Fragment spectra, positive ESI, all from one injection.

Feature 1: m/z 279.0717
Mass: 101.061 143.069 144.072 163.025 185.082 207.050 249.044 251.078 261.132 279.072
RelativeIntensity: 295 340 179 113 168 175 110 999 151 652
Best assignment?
Candidate ion formulas, none certain: C11H11N4O5+, score 0.51; C11H19O4S2+, score 0.16. If right, neutral C11H10N4O5, [M+H]+. Assuming C11H11N4O5+: assigned ions: 251.078 C10H11N4O4+, 207.050 C8H7N4O3+. tR 1.9 min.

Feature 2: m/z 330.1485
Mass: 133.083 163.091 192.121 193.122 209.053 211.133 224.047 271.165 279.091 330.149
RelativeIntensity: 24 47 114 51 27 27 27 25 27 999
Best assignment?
Ion formula probably C19H21FNO3+. tR 4.3 min.

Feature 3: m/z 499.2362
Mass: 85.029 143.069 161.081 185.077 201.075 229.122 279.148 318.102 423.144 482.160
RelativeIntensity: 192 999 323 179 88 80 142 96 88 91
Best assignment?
Small ions: 85.029 C4H5O2+. tR 2.3 min.

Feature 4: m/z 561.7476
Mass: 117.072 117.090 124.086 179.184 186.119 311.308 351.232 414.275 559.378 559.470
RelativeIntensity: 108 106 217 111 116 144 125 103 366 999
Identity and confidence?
Small ions: 124.086 C6H10N3+. tR 8.8 min.

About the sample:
Source: Homo sapiens
MS platform: maXis impact HD
Method: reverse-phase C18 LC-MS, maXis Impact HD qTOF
Material: stool (fecal swab)
Extract: 90% ethanol-water
Dataset: American Gut Phase 1 - Metabolomics
